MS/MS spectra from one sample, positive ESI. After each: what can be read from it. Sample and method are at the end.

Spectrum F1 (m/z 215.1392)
peak(55.0551, 404) = C4H7+ loss of C6H12N2O3
peak(56.0503, 50) = C3H6N+ loss of C7H13NO3
peak(68.0502, 48) = C4H6N+ loss of C6H13NO3
peak(70.0294, 36)
peak(70.9584, 59)
peak(72.9380, 160)
peak(73.0289, 41) = C3H5O2+ loss of C7H14N2O
peak(81.0704, 48) = C6H9+ loss of C4H10N2O3
peak(83.0863, 377) = C6H11+ loss of C4H8N2O3
peak(84.0452, 102) = C4H6NO+ loss of C6H13NO2
peak(86.0245, 99) = C3H4NO2+ loss of C7H15NO
peak(87.0559, 192) = C3H7N2O+ loss of C7H12O2
peak(88.0397, 69) = C3H6NO2+ loss of C7H13NO
peak(90.9483, 164)
peak(99.0081, 47) = C4H3O3+ loss of C6H16N2
peak(100.0396, 58) = C4H6NO2+ loss of C6H13NO
peak(100.1126, 189) = C6H14N+ loss of C4H5NO3
peak(102.0554, 37)
peak(110.0969, 882) = C7H12N+ loss of C3H7NO3
peak(112.1126, 281) = C7H14N+ loss of C3H5NO3
peak(124.1121, 91) = C8H14N+ loss of C2H5NO3
peak(126.1281, 90) = C8H16N+ loss of C2H3NO3
peak(132.9584, 999)
peak(149.9611, 126)
peak(150.9690, 841)
peak(152.1072, 217) = C9H14NO+ loss of CH5NO2
peak(154.1231, 67) = C9H16NO+ loss of CH3NO2
peak(155.0700, 46) = C8H11O3+ loss of C2H8N2
peak(156.1021, 873) = C8H14NO2+ loss of C2H5NO
peak(167.9714, 53)
peak(169.1339, 344) = C9H17N2O+ loss of CH2O2
peak(170.1177, 342) = C9H16NO2+ loss of CH3NO
peak(191.9717, 416)
peak(198.1127, 804) = C10H16NO3+ loss of NH3
peak(209.9822, 133)
peak(215.1393, 460) = C10H19N2O3+ (precursor)
Which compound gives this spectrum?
Likely formula C10H18N2O3 ([M+H]+, ion C10H19N2O3+). Likely class: Carboxylic acids and derivatives. Estimated probability 0.86. Energy setting: 27.5.

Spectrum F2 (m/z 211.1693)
peak(55.0551, 87) = C4H7+ loss of C9H16O2
peak(67.0551, 214) = C5H7+ loss of C8H16O2
peak(69.0707, 110) = C5H9+ loss of C8H14O2
peak(71.0500, 50) = C4H7O+ loss of C9H16O
peak(79.0550, 80) = C6H7+ loss of C7H16O2
peak(81.0342, 47) = C5H5O+ loss of C8H18O
peak(81.0706, 186) = C6H9+ loss of C7H14O2
peak(83.0499, 85) = C5H7O+ loss of C8H16O
peak(83.0862, 42) = C6H11+ loss of C7H12O2
peak(85.0655, 54) = C5H9O+ loss of C8H14O
peak(91.0549, 174) = C7H7+ loss of C6H16O2
peak(93.0705, 174) = C7H9+ loss of C6H14O2
peak(95.0497, 999) = C6H7O+ loss of C7H16O
peak(95.0861, 142) = C7H11+ loss of C6H12O2
peak(99.0445, 32)
peak(99.0810, 196) = C6H11O+ loss of C7H12O
peak(105.0704, 205) = C8H9+ loss of C5H14O2
peak(107.0860, 115) = C8H11+ loss of C5H12O2
peak(109.0653, 145) = C7H9O+ loss of C6H14O
peak(109.1016, 273) = C8H13+ loss of C5H10O2
peak(119.0859, 109)
peak(133.1014, 551) = C10H13+ loss of C3H10O2
peak(135.1168, 48) = C10H15+ loss of C3H8O2
peak(137.0600, 54)
peak(137.0963, 383) = C9H13O+ loss of C4H10O
peak(147.1171, 127) = C11H15+ loss of C2H8O2
peak(151.0756, 34)
peak(151.1120, 276) = C10H15O+ loss of C3H8O
peak(155.0705, 77)
peak(155.1068, 189) = C9H15O2+ loss of C4H8
peak(167.0703, 35)
peak(175.1117, 52)
peak(175.1483, 40) = C13H19+ loss of 2 H2O
peak(193.1227, 115)
peak(193.1593, 82) = C13H21O+ loss of H2O
peak(211.1689, 137) = C13H23O2+ (precursor)
What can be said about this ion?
Likely formula C13H22O2 ([M+H]+, ion C13H23O2+). Estimated probability 0.85. Energy setting: 27.5.

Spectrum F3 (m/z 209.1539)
peak(55.0188, 183) = C3H3O+ loss of C10H18O
peak(55.0551, 261) = C4H7+ loss of C9H14O2
peak(57.0344, 147) = C3H5O+ loss of C10H16O
peak(67.0551, 220) = C5H7+ loss of C8H14O2
peak(69.0344, 241) = C4H5O+ loss of C9H16O
peak(79.0550, 252) = C6H7+ loss of C7H14O2
peak(81.0706, 339) = C6H9+ loss of C7H12O2
peak(83.0499, 396) = C5H7O+ loss of C8H14O
peak(83.0862, 148) = C6H11+ loss of C7H10O2
peak(91.0549, 331) = C7H7+ loss of C6H14O2
peak(93.0705, 338) = C7H9+ loss of C6H12O2
peak(95.0498, 234) = C6H7O+ loss of C7H14O
peak(95.0863, 222) = C7H11+ loss of C6H10O2
peak(97.0655, 141) = C6H9O+ loss of C7H12O
peak(105.0704, 162) = C8H9+ loss of C5H12O2
peak(106.0420, 259) = C7H6O+•
peak(107.0860, 458) = C8H11+ loss of C5H10O2
peak(109.0653, 403) = C7H9O+ loss of C6H12O
peak(109.1016, 146) = C8H13+ loss of C5H8O2
peak(121.0651, 391) = C8H9O+ loss of C5H12O
peak(121.1015, 288) = C9H13+ loss of C4H8O2
peak(125.0964, 544) = C8H13O+ loss of C5H8O
peak(131.0856, 144) = C10H11+ loss of C3H10O2
peak(133.1014, 160) = C10H13+ loss of C3H8O2
peak(135.0807, 272) = C9H11O+ loss of C4H10O
peak(135.1170, 170) = C10H15+ loss of C3H6O2
peak(145.1015, 173) = C11H13+ loss of C2H8O2
peak(149.0600, 318)
peak(149.0964, 290) = C10H13O+ loss of C3H8O
peak(151.1123, 176) = C10H15O+ loss of C3H6O
peak(153.0911, 241) = C9H13O2+ loss of C4H8
peak(167.1433, 208) = C11H19O+ loss of C2H2O
peak(173.1328, 181) = C13H17+ loss of 2 H2O
peak(177.0548, 218)
peak(191.1433, 829) = C13H19O+ loss of H2O
peak(209.1537, 999) = C13H21O2+ (precursor)
Annotation?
Likely formula C13H20O2 ([M+H]+, ion C13H21O2+). Estimated probability 0.73. Energy setting: 27.5.

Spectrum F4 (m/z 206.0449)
peak(98.0971, 34)
peak(132.0446, 247) = C8H6NO+ loss of C2H2O3
peak(144.1020, 60)
peak(177.0785, 25)
peak(178.0500, 999) = C9H8NO3+ loss of CO
peak(206.0450, 509) = C10H8NO4+ (precursor)
Best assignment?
[M+H]+ of C10H7NO4; best candidate, uncertain: xanthurenic acid, O=C(O)c1cc(O)c2cccc(O)c2n1. Likely class: Quinolines and derivatives. Estimated probability 0.66. Energy setting: 27.5.
Candidates for C10H7NO4 [M+H]+, with the chance of each: xanthurenic acid, O=C(O)c1cc(O)c2cccc(O)c2n1 (0.66); none of these (0.34)

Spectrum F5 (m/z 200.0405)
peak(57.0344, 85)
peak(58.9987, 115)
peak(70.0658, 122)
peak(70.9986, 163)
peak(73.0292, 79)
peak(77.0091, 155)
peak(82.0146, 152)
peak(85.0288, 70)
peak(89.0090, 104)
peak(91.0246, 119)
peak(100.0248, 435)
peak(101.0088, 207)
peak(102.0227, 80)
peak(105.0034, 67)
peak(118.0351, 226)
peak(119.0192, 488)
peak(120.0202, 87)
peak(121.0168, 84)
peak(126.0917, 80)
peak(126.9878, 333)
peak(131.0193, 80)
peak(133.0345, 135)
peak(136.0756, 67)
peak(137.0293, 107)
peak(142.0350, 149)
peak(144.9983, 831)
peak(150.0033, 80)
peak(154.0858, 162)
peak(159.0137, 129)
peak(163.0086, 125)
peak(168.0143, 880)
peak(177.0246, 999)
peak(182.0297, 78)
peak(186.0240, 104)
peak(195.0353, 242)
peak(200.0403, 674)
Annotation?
Losses from the precursor: CH4O to 168.0143, C5H7NO3 to 70.9986. Energy setting: 27.5.

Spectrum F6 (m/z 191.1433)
peak(67.0551, 92) = C5H7+ loss of C8H12O
peak(69.0344, 144) = C4H5O+ loss of C9H14
peak(69.0708, 94) = C5H9+ loss of C8H10O
peak(79.0550, 101) = C6H7+ loss of C7H12O
peak(81.0706, 118) = C6H9+ loss of C7H10O
peak(83.0498, 76) = C5H7O+ loss of C8H12
peak(91.0548, 135) = C7H7+ loss of C6H12O
peak(93.0705, 124) = C7H9+ loss of C6H10O
peak(95.0862, 167) = C7H11+ loss of C6H8O
peak(97.0654, 72) = C6H9O+ loss of C7H10
peak(103.0547, 97) = C8H7+ loss of C5H12O
peak(105.0703, 158) = C8H9+ loss of C5H10O
peak(107.0497, 99) = C7H7O+ loss of C6H12
peak(107.0860, 237) = C8H11+ loss of C5H8O
peak(109.0654, 119) = C7H9O+ loss of C6H10
peak(109.1017, 93) = C8H13+ loss of C5H6O
peak(117.0704, 74) = C9H9+ loss of C4H10O
peak(119.0860, 129) = C9H11+ loss of C4H8O
peak(121.0653, 84) = C8H9O+ loss of C5H10
peak(121.1016, 137) = C9H13+ loss of C4H6O
peak(131.0495, 171)
peak(131.0858, 201) = C10H11+ loss of C3H8O
peak(133.1015, 178) = C10H13+ loss of C3H6O
peak(135.0807, 221) = C9H11O+ loss of C4H8
peak(135.1169, 73) = C10H15+ loss of C3H4O
peak(145.1014, 169) = C11H13+ loss of C2H6O
peak(147.1169, 80) = C11H15+ loss of C2H4O
peak(149.0600, 266)
peak(149.0964, 163) = C10H13O+ loss of C3H6
peak(149.1330, 72) = C11H17+ loss of C2H2O
peak(158.1091, 84) = C12H14+•
peak(160.0508, 810)
peak(163.1119, 75) = C11H15O+ loss of C2H4
peak(173.0966, 144)
peak(173.1328, 360) = C13H17+ loss of H2O
peak(191.1432, 999) = C13H19O+ (precursor)
Best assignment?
Composition C13H19O+; not identified further. Estimated probability 1.00. Energy setting: 27.5.
Candidates for C13H18O [M+H]+, with the chance of each: 4-(6,6-dimethyl-2-bicyclo[3.1.1]hept-2-enyl)but-3-en-2-one, CC(=O)C=CC1=CCC2CC1C2(C)C (0.07); 4-[(E)-but-2-enylidene]-3,5,5-trimethylcyclohex-2-en-1-one, CC=CC=C1C(C)=CC(=O)CC1(C)C (0.04); none of these (0.89)

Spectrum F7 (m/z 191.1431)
peak(55.0552, 50) = C4H7+ loss of C9H12O
peak(67.0551, 66) = C5H7+ loss of C8H12O
peak(69.0708, 86) = C5H9+ loss of C8H10O
peak(79.0549, 100) = C6H7+ loss of C7H12O
peak(81.0706, 113) = C6H9+ loss of C7H10O
peak(83.0497, 35)
peak(83.0861, 43) = C6H11+ loss of C7H8O
peak(91.0548, 194) = C7H7+ loss of C6H12O
peak(93.0705, 152) = C7H9+ loss of C6H10O
peak(95.0495, 44) = C6H7O+ loss of C7H12
peak(95.0862, 90) = C7H11+ loss of C6H8O
peak(97.0653, 65) = C6H9O+ loss of C7H10
peak(103.0545, 37)
peak(105.0704, 302) = C8H9+ loss of C5H10O
peak(107.0860, 239) = C8H11+ loss of C5H8O
peak(109.0651, 47) = C7H9O+ loss of C6H10
peak(109.1015, 76) = C8H13+ loss of C5H6O
peak(117.0701, 53) = C9H9+ loss of C4H10O
peak(119.0859, 143) = C9H11+ loss of C4H8O
peak(121.0652, 58) = C8H9O+ loss of C5H10
peak(121.1016, 148) = C9H13+ loss of C4H6O
peak(123.0808, 59) = C8H11O+ loss of C5H8
peak(131.0857, 283) = C10H11+ loss of C3H8O
peak(133.1014, 738) = C10H13+ loss of C3H6O
peak(135.0807, 126) = C9H11O+ loss of C4H8
peak(135.1172, 47) = C10H15+ loss of C3H4O
peak(143.0856, 68) = C11H11+ loss of C2H8O
peak(145.1013, 154) = C11H13+ loss of C2H6O
peak(147.1168, 82) = C11H15+ loss of C2H4O
peak(149.0963, 231) = C10H13O+ loss of C3H6
peak(149.1327, 106) = C11H17+ loss of C2H2O
peak(158.1092, 90)
peak(160.0507, 999)
peak(163.1483, 40) = C12H19+ loss of CO
peak(173.1327, 339) = C13H17+ loss of H2O
peak(191.1431, 480) = C13H19O+ (precursor)
Which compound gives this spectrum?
Composition C13H19O+; not identified further. Estimated probability 1.00. Energy setting: 27.5.
Candidates for C13H18O [M+H]+, with the chance of each: 4-(6,6-dimethyl-2-bicyclo[3.1.1]hept-2-enyl)but-3-en-2-one, CC(=O)C=CC1=CCC2CC1C2(C)C (0.08); 4-[(E)-but-2-enylidene]-3,5,5-trimethylcyclohex-2-en-1-one, CC=CC=C1C(C)=CC(=O)CC1(C)C (0.04); none of these (0.88)

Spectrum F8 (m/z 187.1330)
peak(55.0550, 86) = C4H7+ loss of C6H12O3
peak(67.0550, 64) = C5H7+ loss of C5H12O3
peak(69.0343, 37)
peak(69.0708, 182) = C5H9+ loss of C5H10O3
peak(71.0500, 204) = C4H7O+ loss of C6H12O2
peak(79.0549, 171) = C6H7+ loss of C4H12O3
peak(81.0341, 53) = C5H5O+ loss of C5H14O2
peak(81.0706, 999) = C6H9+ loss of C4H10O3
peak(82.0658, 266)
peak(83.0497, 84) = C5H7O+ loss of C5H12O2
peak(84.0450, 54)
peak(88.0223, 55)
peak(91.0548, 131) = C7H7+ loss of C3H12O3
peak(95.0860, 40) = C7H11+ loss of C3H8O3
peak(97.0652, 61) = C6H9O+ loss of C4H10O2
peak(99.0808, 41) = C6H11O+ loss of C4H8O2
peak(107.0859, 114) = C8H11+ loss of C2H8O3
peak(109.1016, 174) = C8H13+ loss of C2H6O3
peak(111.0810, 52) = C7H11O+ loss of C3H8O2
peak(111.1171, 80) = C8H15+ loss of C2H4O3
peak(115.0544, 136)
peak(117.0701, 60) = C9H9+ loss of CH10O3
peak(118.0655, 468)
peak(123.1171, 152) = C9H15+ loss of CH2O2 + H2O
peak(127.0396, 48)
peak(128.0708, 48)
peak(131.0496, 94)
peak(139.1114, 56) = C9H15O+ loss of CH4O2
peak(142.0651, 42)
peak(143.0493, 37)
peak(143.0730, 63)
peak(144.0810, 132)
peak(146.0602, 757)
peak(151.1118, 80) = C10H15O+ loss of 2 H2O
peak(159.0808, 71)
peak(170.0596, 71)
What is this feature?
Likely formula C10H18O3 ([M+H]+, ion C10H19O3+). Estimated probability 0.70. Energy setting: 27.5.

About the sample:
Species named by the depositors: Saraca dives
Instrument: Q Exactive
Data set: Reference metabolome of Saraca dives, several tissues, redundant spectra removed
